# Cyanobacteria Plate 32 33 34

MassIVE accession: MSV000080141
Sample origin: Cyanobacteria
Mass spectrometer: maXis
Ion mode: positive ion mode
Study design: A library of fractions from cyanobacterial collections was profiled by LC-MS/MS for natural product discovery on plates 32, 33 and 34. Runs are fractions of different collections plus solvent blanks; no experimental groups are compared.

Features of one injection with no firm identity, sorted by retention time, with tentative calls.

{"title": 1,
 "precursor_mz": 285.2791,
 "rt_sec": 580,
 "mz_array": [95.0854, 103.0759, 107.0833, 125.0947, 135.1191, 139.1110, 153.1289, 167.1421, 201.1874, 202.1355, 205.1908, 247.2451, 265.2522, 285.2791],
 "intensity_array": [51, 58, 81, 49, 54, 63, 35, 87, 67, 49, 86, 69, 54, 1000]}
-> Ion C18H37O2+, likely [M+H]+ of C18H36O2; structure open.

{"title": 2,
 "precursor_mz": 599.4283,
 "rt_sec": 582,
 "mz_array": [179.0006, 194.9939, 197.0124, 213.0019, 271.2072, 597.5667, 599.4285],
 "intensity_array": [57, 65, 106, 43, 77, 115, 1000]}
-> Tentative composition C35H60NaO6+. Another ion of the same compound would help confirm this.

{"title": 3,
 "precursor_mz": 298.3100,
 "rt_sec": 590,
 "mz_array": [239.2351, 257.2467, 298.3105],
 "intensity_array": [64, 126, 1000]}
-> Tentative composition C19H40NO+. A better scan would help confirm this.
